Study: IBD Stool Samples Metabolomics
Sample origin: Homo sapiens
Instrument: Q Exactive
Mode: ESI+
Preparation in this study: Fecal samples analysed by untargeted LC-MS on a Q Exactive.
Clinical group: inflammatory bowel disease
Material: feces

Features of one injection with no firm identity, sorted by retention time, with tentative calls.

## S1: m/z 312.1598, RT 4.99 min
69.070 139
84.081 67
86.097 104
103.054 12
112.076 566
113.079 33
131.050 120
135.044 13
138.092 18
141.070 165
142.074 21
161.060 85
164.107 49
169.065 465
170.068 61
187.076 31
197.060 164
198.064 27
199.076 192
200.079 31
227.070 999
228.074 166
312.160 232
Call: [M+H]+ of C19H21NO3, probably Piperettine, O=C(C=CC=CC=Cc1ccc2c(c1)OCO2)N1CCCCC1. Likely class: Benzodioxoles. (p = 0.72).
Assigned peaks: 312.160: precursor | 227.070: C14H11O3+ from *C(=O)C=CC=CC=Cc1ccc2c(c1)OCO2 | 199.076: C13H11O2+ from *C=CC=CC=Cc1ccc2c(c1)OCO2 | 197.060: C13H9O2+ | 169.065: C12H9O+ | 164.107: C10H14NO+ from *C=CC=CC(=O)N1CCCCC1 | 161.060: C10H9O2+ | 141.070: C11H9+ | 131.050: C9H7O+ | 112.076: C6H10NO+ from *C(=O)N1CCCCC1 | 86.097: C5H12N+ from *N1CCCCC1 | 84.081: C5H10N+ tetrahydropyridinium (piperidine type) | 69.070: C5H9+
Ranked candidates for C19H21NO3 [M+H]+: Piperettine, O=C(C=CC=CC=Cc1ccc2c(c1)OCO2)N1CCCCC1 72% | not listed 28%

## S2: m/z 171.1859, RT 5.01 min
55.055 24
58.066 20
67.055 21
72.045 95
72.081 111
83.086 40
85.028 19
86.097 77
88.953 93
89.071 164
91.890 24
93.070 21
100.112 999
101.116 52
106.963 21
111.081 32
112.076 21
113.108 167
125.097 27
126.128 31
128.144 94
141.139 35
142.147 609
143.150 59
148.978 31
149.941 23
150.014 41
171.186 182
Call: Ion C10H23N2+, likely [M+H]+ of C10H22N2; structure open. (p = 0.88).
Assigned peaks: 171.186: precursor | 128.144: C8H18N+ (C2H5N lost) | 113.108: C6H13N2+ (C4H10 lost) | 100.112: C6H14N+ (C4H9N lost) | 86.097: C5H12N+ (C5H11N lost) | 72.081: C4H10N+ (C6H13N lost)
Ranked candidates for C10H22N2 [M+H]+: N,N,N',N'-tetraethylethene-1,2-diamine, CCN(C=CN(CC)CC)CC 17% | not listed 83%

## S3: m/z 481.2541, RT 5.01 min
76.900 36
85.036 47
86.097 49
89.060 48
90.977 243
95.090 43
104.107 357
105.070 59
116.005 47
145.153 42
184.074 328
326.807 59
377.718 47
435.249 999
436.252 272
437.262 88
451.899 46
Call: Losses from the precursor: CH2O2 to 435.249. Fragments with one fitting formula: 105.070 C8H9+, 104.107 C5H14NO+. No confident formula. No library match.

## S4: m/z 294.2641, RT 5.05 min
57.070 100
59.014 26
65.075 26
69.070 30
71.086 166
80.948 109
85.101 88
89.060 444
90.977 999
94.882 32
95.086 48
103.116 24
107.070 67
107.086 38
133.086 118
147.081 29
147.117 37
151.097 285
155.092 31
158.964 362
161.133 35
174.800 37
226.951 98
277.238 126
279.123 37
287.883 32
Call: Ion C15H36NO4+, likely [M+NH4]+ of C15H32O4; structure open. Some main peaks are unassigned, so the spectrum may be mixed.

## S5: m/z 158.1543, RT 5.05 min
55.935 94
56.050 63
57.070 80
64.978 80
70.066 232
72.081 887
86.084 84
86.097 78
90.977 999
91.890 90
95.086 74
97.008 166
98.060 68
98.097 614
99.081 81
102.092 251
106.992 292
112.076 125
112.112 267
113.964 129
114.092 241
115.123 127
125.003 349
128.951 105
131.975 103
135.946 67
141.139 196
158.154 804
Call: Ion C9H20NO+, likely [M+H]+ of C9H19NO; structure open.

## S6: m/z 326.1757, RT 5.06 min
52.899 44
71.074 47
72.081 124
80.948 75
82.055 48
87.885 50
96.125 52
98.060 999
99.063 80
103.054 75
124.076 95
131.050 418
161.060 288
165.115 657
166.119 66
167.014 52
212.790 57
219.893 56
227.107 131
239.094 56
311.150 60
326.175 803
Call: [M+H]+ of C20H23NO3; best candidate, uncertain: O=C(C=CC=CCCC=Cc1ccc2c(c1)OCO2)N1CCCC1. (p = 0.70).
Assigned peaks: 326.175: precursor | 227.107: C15H15O2+ (C5H9NO lost) | 165.115: C10H15NO+• | 161.060: C10H9O2+ | 131.050: C9H7O+ | 124.076: C7H10NO+ | 103.054: C8H7+ | 98.060: C5H8NO+ | 72.081: C4H10N+
Ranked candidates for C20H23NO3 [M+H]+: O=C(C=CC=CCCC=Cc1ccc2c(c1)OCO2)N1CCCC1 70% | not listed 30%

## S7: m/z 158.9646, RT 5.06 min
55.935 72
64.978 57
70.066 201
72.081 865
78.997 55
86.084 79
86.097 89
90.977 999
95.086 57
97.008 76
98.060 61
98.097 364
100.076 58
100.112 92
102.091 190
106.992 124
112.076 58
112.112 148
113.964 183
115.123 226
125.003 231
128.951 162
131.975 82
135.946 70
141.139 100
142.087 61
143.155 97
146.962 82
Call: No confident formula. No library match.

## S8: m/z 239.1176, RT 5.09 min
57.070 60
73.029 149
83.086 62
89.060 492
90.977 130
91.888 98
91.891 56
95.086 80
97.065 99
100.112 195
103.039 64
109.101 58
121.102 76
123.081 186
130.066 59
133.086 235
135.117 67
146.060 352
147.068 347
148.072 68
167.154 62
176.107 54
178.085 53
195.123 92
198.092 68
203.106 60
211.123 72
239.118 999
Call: Best ion formula, uncertain: C15H15N2O+. A better scan would help confirm this.

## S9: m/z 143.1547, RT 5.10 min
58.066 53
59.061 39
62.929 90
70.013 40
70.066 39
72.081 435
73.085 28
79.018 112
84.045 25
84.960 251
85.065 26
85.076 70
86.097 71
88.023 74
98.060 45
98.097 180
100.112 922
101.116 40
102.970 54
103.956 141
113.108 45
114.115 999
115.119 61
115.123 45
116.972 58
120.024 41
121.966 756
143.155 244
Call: Ion C8H19N2+, likely [M+H]+ of C8H18N2; structure open. (p = 0.80).
Assigned peaks: 143.155: precursor | 115.123: C6H15N2+ (C2H4 lost) | 113.108: C6H13N2+ (C2H6 lost) | 100.112: C6H14N+ (C2H5N lost) | 98.097: C6H12N+ (C2H7N lost) | 86.097: C5H12N+ (C3H7N lost) | 85.076: C4H9N2+ (C4H10 lost) | 72.081: C4H10N+ (C4H9N lost) | 58.066: C3H8N+ (C5H11N lost)

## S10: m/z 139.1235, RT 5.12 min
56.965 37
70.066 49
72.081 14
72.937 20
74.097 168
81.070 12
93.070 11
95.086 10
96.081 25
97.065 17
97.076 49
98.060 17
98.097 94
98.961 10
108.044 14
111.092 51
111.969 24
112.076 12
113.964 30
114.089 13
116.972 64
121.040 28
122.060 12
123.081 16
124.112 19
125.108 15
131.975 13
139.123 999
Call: Best ion formula, uncertain: C8H15N2+. The call may need more than this one scan. (p = 0.73).
Assigned peaks: 139.123: precursor | 125.108: C7H13N2+ (CH2 lost) | 111.092: C6H11N2+ (C2H4 lost) | 98.097: C6H12N+ (C2H3N lost) | 97.076: C5H9N2+ (C3H6 lost) | 96.081: C6H10N+ (C2H5N lost) | 95.086: C7H11+ (CH4N2 lost) | 93.070: C7H9+ (CH6N2 lost) | 81.070: C6H9+ (C2H6N2 lost) | 74.097: C4H12N+ (C4H3N lost) | 72.081: C4H10N+ (C4H5N lost) | 70.066: C4H8N+ (C4H7N lost)

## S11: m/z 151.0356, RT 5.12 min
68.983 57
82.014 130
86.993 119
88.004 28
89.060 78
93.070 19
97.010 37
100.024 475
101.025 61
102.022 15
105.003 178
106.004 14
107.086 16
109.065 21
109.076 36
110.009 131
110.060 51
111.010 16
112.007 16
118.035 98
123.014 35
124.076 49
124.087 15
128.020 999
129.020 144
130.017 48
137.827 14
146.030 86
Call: Reads as magnesium adduct ion (MgC5H7N2O2+). (p = 0.79)

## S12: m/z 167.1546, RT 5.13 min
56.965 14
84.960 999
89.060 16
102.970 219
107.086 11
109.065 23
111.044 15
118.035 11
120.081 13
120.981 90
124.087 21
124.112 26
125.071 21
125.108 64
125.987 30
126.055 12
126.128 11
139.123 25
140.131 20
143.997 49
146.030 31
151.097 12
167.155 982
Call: Best ion formula, uncertain: C10H19N2+. The call may need more than this one scan. Some main peaks are unassigned, so the spectrum may be mixed.

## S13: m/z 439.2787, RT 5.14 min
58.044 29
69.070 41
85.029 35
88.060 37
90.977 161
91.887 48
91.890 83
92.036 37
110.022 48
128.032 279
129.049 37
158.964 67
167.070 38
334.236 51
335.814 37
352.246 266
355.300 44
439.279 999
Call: Ion C21H40N2NaO6+, likely [M+Na]+ of C21H40N2O6; structure open. (p = 0.90).
Assigned peaks: 439.279: precursor | 352.246: C18H35NNaO4+ (C3H5NO2 lost) | 334.236: C18H33NNaO3+ | 167.070: C9H11O3+ | 128.032: C3H7NNaO3+ | 110.022: C3H5NNaO2+ | 92.036: C5H4N2+• | 85.029: C4H5O2+ | 69.070: C5H9+

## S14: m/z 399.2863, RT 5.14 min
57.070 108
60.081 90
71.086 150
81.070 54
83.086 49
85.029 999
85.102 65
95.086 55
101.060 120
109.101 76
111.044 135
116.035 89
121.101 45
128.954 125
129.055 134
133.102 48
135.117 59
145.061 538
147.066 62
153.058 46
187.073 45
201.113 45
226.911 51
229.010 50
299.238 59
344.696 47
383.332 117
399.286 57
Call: Best ion formula, uncertain: C21H39N2O5+. Another ion of the same compound would help confirm this. (p = 0.70).
Assigned peaks: 399.286: precursor | 201.113: C10H17O4+ | 187.073: C7H11N2O4+ | 145.061: C5H9N2O3+ | 135.117: C10H15+ | 133.102: C10H13+ | 129.055: C6H9O3+ | 121.101: C9H13+ | 116.035: C4H6NO3+ | 111.044: C6H7O2+ | 109.101: C8H13+ | 101.060: C5H9O2+ | 95.086: C7H11+ | 85.102: C6H13+ | 85.029: C4H5O2+ | 83.086: C6H11+ | 81.070: C6H9+ | 71.086: C5H11+ | 60.081: C3H10N+ | 57.070: C4H9+

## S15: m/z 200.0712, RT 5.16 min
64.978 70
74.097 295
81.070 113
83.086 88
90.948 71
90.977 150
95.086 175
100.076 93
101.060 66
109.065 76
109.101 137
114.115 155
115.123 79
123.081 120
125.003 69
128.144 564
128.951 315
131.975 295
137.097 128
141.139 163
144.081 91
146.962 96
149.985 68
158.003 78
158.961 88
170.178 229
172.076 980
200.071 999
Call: Best ion formula, uncertain: C12H10NO2+. The call may need more than this one scan.

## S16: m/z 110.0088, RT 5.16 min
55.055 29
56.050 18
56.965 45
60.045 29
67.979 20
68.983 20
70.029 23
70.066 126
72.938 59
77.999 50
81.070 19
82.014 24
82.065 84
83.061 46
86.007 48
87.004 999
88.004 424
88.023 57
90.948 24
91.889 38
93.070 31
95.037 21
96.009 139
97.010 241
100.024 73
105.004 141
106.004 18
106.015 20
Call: Reads as magnesium adduct ion (MgC3H4NO2+). (p = 0.94)

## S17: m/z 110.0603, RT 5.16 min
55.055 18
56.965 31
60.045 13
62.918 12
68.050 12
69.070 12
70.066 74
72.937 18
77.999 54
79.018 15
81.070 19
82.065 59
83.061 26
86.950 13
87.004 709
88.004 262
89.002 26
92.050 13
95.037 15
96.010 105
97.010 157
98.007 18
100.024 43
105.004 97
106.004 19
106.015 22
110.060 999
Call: Ion formula C6H8NO+; adduct and structure open. Another ion of the same compound would help confirm this. Some main peaks are unassigned, so the spectrum may be mixed.

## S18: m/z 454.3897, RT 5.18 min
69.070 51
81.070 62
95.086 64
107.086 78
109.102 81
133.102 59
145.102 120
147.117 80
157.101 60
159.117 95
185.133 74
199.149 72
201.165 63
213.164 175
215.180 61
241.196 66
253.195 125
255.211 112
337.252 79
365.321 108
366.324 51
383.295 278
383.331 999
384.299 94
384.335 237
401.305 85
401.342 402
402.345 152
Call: Likely 5beta-cholestane-3alpha,7alpha,12alpha,26-tetrol, CC(CO)CCCC(C)C1CCC2C3C(O)CC4CC(O)CCC4(C)C3CC(O)C12C or a close isomer (C27H48O4, [M+NH4]+). (p = 0.89).
Assigned peaks: 401.342: C27H45O2+ (2 H2O + NH3 lost) | 383.331: C27H43O+ (H9NO3 lost) | 365.321: C27H41+ (H11NO4 lost) | 241.196: C18H25+ | 215.180: C16H23+ | 213.164: C16H21+ | 201.165: C15H21+ | 199.149: C15H19+ | 185.133: C14H17+ | 159.117: C12H15+ | 157.101: C12H13+ | 147.117: C11H15+ | 145.102: C11H13+ | 133.102: C10H13+ | 109.102: C8H13+ | 107.086: C8H11+ | 95.086: C7H11+ | 81.070: C6H9+ | 69.070: C5H9+
Ranked candidates for C27H48O4 [M+NH4]+: 5beta-cholestane-3alpha,7alpha,12alpha,26-tetrol, CC(CO)CCCC(C)C1CCC2C3C(O)CC4CC(O)CCC4(C)C3CC(O)C12C 40% | 5beta-Cholestane-3alpha,7alpha,12alpha,23-tetrol, CC(C)CC(O)CC(C)C1CCC2C3C(O)CC4CC(O)CCC4(C)C3CC(O)C12C 5% | Cholestane-3,7,12,25-tetrol, CC(CCCC(C)(C)O)C1CCC2C3C(O)CC4CC(O)CCC4(C)C3CC(O)C12C 4% | 5alpha-Cholestane-3alpha,7alpha,16alpha,26-tetrol, CC(CO)CCCC(C)C1C(O)CC2C3C(O)CC4CC(O)CCC4(C)C3CCC21C 4% | 5beta-cholestane-3alpha,7alpha,12alpha,24-tetrol, CC(C)C(O)CCC(C)C1CCC2C3C(O)CC4CC(O)CCC4(C)C3CC(O)C12C 3% | not listed 44%

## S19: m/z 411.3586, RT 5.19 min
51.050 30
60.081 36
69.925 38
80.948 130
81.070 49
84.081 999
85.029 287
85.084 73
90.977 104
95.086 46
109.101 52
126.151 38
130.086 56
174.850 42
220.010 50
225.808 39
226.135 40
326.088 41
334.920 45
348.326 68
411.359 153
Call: Ion C24H47N2O3+, likely [M+H]+ of C24H46N2O3; structure open. (p = 0.78).
Assigned peaks: 411.359: precursor | 348.326: C23H42NO+ (CH5NO2 lost) | 130.086: C6H12NO2+ | 109.101: C8H13+ | 95.086: C7H11+ | 85.029: C4H5O2+ | 84.081: C5H10N+ | 81.070: C6H9+
